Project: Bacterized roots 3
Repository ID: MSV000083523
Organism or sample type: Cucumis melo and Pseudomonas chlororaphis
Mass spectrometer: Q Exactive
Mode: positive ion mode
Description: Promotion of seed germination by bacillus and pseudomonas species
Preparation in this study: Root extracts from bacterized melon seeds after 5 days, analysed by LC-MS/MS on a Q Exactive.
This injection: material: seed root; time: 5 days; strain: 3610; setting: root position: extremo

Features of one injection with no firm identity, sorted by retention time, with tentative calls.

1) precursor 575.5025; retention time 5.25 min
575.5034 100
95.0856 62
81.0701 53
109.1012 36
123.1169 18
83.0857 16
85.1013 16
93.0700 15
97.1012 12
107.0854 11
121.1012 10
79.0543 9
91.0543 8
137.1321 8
Ranked ion formulas (unconfirmed): C37H67O4+ (score 0.67, explains 100%). If C37H67O4+: peaks explained: 137.1321 C10H17+, 123.1169 C9H15+, 121.1012 C9H13+, 109.1012 C8H13+, 107.0854 C8H11+, 97.1012 C7H13+, 95.0856 C7H11+, 93.0700 C7H9+, 91.0543 C7H7+, 85.1013 C6H13+, 83.0857 C6H11+, 81.0701 C6H9+, 79.0543 C6H7+. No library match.

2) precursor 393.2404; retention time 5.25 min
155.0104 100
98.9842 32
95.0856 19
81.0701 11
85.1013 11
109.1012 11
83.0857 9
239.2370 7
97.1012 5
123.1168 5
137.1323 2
Ion formula C19H38O6P+; adduct and structure open. Likely class: Glycerophospholipids. (p = 0.99).
Peak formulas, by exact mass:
  81.0701: C6H9+
  83.0857: C6H11+
  85.1013: C6H13+
  95.0856: C7H11+
  97.1012: C7H13+
  98.9842: H4O4P+
  109.1012: C8H13+
  123.1168: C9H15+
  155.0104: C3H8O5P+
  239.2370: C16H31O+

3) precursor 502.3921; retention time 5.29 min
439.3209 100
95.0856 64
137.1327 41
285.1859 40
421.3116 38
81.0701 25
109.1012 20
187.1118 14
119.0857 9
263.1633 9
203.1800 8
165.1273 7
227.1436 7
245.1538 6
Small ions: 137.1327 C10H17+, 119.0857 C9H11+, 109.1012 C8H13+, 95.0856 C7H11+, 81.0701 C6H9+. Formula: undetermined. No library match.

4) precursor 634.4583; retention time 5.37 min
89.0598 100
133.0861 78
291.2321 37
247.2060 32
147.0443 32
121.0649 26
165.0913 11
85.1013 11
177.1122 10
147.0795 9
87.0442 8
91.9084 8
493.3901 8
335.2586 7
Small ions: 133.0861 C6H13O3+, 121.0649 C8H9O+, 89.0598 C4H9O2+, 87.0442 C4H7O2+, 85.1013 C6H13+. Often a marker: 133.0861 (polyethylene glycol unit), 89.0598 (polyethylene glycol unit); isomers are possible. Formula: undetermined. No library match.

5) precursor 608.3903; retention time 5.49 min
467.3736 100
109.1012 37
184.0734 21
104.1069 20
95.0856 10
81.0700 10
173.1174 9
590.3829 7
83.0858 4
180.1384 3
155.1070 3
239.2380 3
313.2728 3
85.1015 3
Tentative composition C30H59NO9P+. Likely class: Glycerophospholipids. A better scan would help confirm this. (p = 0.89).
Peak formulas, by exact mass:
  81.0700: C6H9+
  95.0856: C7H11+
  104.1069: C5H14NO+
  109.1012: C8H13+
  173.1174: C9H17O3+
  184.0734: C5H15NO4P+
  467.3736: C28H51O5+
  590.3829: C30H57NO8P+ loss of H2O

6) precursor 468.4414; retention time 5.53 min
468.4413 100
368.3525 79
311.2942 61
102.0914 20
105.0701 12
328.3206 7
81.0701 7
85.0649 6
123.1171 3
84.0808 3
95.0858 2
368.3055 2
Likely CCCCCCCCCCCCCCCCCC(=O)OCCN1C(C)(C)CC(O)CC1(C)C or a close isomer (C29H57NO3, [M+H]+). Likely class: Fatty Acyls. (p = 0.70).
Peak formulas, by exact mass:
  81.0701: C6H9+
  85.0649: C5H9O+
  102.0914: C5H12NO+
  105.0701: C8H9+
  311.2942: C20H39O2+
  328.3206: C20H42NO2+
  368.3525: C23H46NO2+
  468.4413: C29H58NO3+ (precursor)
Chance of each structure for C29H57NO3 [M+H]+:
  70% CCCCCCCCCCCCCCCCCC(=O)OCCN1C(C)(C)CC(O)CC1(C)C
  30% not listed

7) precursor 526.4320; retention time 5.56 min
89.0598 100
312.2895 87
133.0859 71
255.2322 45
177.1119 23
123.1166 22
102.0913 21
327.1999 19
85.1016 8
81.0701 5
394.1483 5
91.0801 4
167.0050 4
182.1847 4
Ion formula C27H60NO8+; adduct and structure open. Likely class: Organooxygen compounds. A better scan would help confirm this. (p = 0.97).
Peak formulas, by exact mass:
  81.0701: C6H9+
  85.1016: C6H13+
  123.1166: C9H15+
  255.2322: C16H31O2+

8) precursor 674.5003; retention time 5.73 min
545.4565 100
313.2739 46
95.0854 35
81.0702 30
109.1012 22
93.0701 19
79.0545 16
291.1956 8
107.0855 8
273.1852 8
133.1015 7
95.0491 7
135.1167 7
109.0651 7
Tentative composition C40H68NO7+. (p = 0.54).
Peak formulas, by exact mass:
  79.0545: C6H7+
  81.0702: C6H9+
  93.0701: C7H9+
  95.0491: C6H7O+
  95.0854: C7H11+
  107.0855: C8H11+
  109.0651: C7H9O+
  109.1012: C8H13+
  133.1015: C10H13+
  135.1167: C10H15+
  273.1852: C18H25O2+
  291.1956: C18H27O3+
  313.2739: C19H37O3+
  545.4565: C35H61O4+

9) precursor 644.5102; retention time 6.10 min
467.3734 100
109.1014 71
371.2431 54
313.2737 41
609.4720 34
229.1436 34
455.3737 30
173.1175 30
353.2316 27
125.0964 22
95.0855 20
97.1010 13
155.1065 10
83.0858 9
Tentative composition C36H70NO8+.
Peak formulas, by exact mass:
  83.0858: C6H11+
  95.0855: C7H11+
  97.1010: C7H13+
  109.1014: C8H13+
  125.0964: C8H13O+
  155.1065: C9H15O2+
  173.1175: C9H17O3+
  229.1436: C12H21O4+
  313.2737: C19H37O3+
  353.2316: C20H33O5+
  371.2431: C20H35O6+
  455.3737: C27H51O5+
  467.3734: C28H51O5+
  609.4720: C36H65O7+ loss of H2O + NH3

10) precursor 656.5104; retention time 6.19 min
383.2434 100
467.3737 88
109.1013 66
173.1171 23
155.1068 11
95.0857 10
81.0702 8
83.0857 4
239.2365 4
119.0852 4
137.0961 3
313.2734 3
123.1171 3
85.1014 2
Tentative composition C37H70NO8+.
Peak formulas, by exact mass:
  81.0702: C6H9+
  83.0857: C6H11+
  95.0857: C7H11+
  109.1013: C8H13+
  155.1068: C9H15O2+
  173.1171: C9H17O3+
  239.2365: C16H31O+
  383.2434: C21H35O6+
  467.3737: C28H51O5+

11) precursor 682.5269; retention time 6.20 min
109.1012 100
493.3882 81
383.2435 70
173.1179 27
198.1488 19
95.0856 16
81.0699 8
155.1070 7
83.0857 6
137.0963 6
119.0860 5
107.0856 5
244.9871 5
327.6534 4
Tentative composition C39H72NO8+.
Peak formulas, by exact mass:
  81.0699: C6H9+
  83.0857: C6H11+
  95.0856: C7H11+
  107.0856: C8H11+
  109.1012: C8H13+
  119.0860: C9H11+
  137.0963: C9H13O+
  155.1070: C9H15O2+
  173.1179: C9H17O3+
  198.1488: C11H20NO2+
  383.2435: C21H35O6+
  493.3882: C30H53O5+

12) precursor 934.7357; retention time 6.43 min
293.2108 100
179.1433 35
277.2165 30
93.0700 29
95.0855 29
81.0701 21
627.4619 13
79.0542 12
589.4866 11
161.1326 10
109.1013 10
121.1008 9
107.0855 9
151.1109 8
Small ions: 161.1326 C12H17+, 121.1008 C9H13+, 109.1013 C8H13+, 107.0855 C8H11+, 95.0855 C7H11+, 93.0700 C7H9+, 81.0701 C6H9+, 79.0542 C6H7+. Formula: undetermined. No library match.

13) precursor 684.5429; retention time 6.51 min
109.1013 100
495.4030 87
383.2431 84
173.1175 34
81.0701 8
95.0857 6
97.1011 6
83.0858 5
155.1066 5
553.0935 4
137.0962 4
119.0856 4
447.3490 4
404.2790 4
Ranked ion formulas (unconfirmed): C39H74NO8+ (score 0.61, explains 83%). If right, neutral C39H73NO8, [M+H]+. If C39H74NO8+: fragments: 495.4030 C30H55O5+, 383.2431 C21H35O6+, 173.1175 C9H17O3+, 155.1066 C9H15O2+, 137.0962 C9H13O+, 119.0856 C9H11+, 109.1013 C8H13+, 97.1011 C7H13+, 95.0857 C7H11+, 83.0858 C6H11+, 81.0701 C6H9+. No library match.

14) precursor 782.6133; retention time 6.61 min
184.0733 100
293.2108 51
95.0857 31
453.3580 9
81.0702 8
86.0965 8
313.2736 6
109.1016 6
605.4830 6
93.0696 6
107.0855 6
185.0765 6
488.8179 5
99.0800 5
Small ions: 109.1016 C8H13+, 107.0855 C8H11+, 95.0857 C7H11+, 93.0696 C7H9+, 86.0965 C5H12N+, 81.0702 C6H9+. Formula: undetermined. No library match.

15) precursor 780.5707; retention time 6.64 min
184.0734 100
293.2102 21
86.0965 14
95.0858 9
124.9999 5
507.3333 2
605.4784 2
Small ions: 95.0858 C7H11+, 86.0965 C5H12N+. Formula: undetermined. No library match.

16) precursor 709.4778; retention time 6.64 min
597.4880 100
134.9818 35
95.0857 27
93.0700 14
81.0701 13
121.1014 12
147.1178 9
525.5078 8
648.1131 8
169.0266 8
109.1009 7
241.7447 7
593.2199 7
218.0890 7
C38H71NaO8P+; most likely C38H71O8P as [M+Na]+. No structure assigned. Likely class: Glycerophospholipids. (p = 0.93).
Peak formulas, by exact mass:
  81.0701: C6H9+
  93.0700: C7H9+
  95.0857: C7H11+
  109.1009: C8H13+
  121.1014: C9H13+
  134.9818: CH5NaO4P+
  147.1178: C11H15+
Chance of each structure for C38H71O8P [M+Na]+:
  30% CCCCCC=CCC=CCCCCCCCC(=O)OC(COC(=O)CCCCCCCCCCCCCCC)COP(=O)(O)OC
  5% CCCCCC=CCC=CCCCCCCCC(=O)OCC(COP(=O)(O)OC)OC(=O)CCCCCCCCCCCCCCC (in silico)
  4% CCCCCCC=CCC=CCCCCCCCC(=O)OC(COC(=O)CCCCCCCCCCCCCC)COP(=O)(O)OC
  3% CCCCCC=CCC=CCCCCCCCCCC(=O)OC(COC(=O)CCCCCCCCCCCCC)COP(=O)(O)OC
  58% not listed

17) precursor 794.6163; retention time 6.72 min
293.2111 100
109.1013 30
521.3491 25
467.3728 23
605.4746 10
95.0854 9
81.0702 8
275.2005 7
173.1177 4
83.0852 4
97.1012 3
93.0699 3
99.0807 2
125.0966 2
Small ions: 109.1013 C8H13+, 95.0854 C7H11+, 81.0702 C6H9+. Formula: undetermined. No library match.

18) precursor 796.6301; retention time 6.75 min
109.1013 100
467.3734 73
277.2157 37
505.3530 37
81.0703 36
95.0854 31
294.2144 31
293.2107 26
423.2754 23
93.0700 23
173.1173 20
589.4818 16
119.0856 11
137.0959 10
Small ions: 173.1173 C9H17O3+, 119.0856 C9H11+, 109.1013 C8H13+, 95.0854 C7H11+, 93.0700 C7H9+, 81.0703 C6H9+. Formula: undetermined. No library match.

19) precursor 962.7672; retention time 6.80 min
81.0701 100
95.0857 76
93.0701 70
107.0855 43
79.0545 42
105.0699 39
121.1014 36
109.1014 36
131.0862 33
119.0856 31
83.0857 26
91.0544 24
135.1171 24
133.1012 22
Small ions: 135.1171 C10H15+, 133.1012 C10H13+, 131.0862 C10H11+, 121.1014 C9H13+, 119.0856 C9H11+, 109.1014 C8H13+, 107.0855 C8H11+, 105.0699 C8H9+, 95.0857 C7H11+, 93.0701 C7H9+, 91.0544 C7H7+, 83.0857 C6H11+, 81.0701 C6H9+, 79.0545 C6H7+. Often a marker: 91.0544 (benzyl or tropylium); isomers are possible. Formula: undetermined. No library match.

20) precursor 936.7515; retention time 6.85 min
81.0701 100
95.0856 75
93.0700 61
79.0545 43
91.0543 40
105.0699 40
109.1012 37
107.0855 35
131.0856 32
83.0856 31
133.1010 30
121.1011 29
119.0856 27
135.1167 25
Tentative composition C55H102NO10+. (p = 0.56).
Peak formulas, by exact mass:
  79.0545: C6H7+
  81.0701: C6H9+
  83.0856: C6H11+
  91.0543: C7H7+
  93.0700: C7H9+
  95.0856: C7H11+
  105.0699: C8H9+
  107.0855: C8H11+
  109.1012: C8H13+
  119.0856: C9H11+
  121.1011: C9H13+
  131.0856: C10H11+
  133.1010: C10H13+
  135.1167: C10H15+

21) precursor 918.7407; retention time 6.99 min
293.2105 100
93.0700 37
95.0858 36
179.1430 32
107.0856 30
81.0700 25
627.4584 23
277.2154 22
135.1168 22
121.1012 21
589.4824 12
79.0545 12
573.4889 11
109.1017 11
Small ions: 135.1168 C10H15+, 121.1012 C9H13+, 109.1017 C8H13+, 107.0856 C8H11+, 95.0858 C7H11+, 93.0700 C7H9+, 81.0700 C6H9+, 79.0545 C6H7+. Formula: undetermined. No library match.

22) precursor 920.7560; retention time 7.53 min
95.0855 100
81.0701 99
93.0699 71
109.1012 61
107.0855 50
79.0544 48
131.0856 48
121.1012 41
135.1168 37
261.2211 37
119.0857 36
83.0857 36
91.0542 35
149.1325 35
Small ions: 149.1325 C11H17+, 135.1168 C10H15+, 131.0856 C10H11+, 121.1012 C9H13+, 119.0857 C9H11+, 109.1012 C8H13+, 107.0855 C8H11+, 95.0855 C7H11+, 93.0699 C7H9+, 91.0542 C7H7+, 83.0857 C6H11+, 81.0701 C6H9+, 79.0544 C6H7+. Often a marker: 91.0542 (benzyl or tropylium); isomers are possible. Formula: undetermined. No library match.
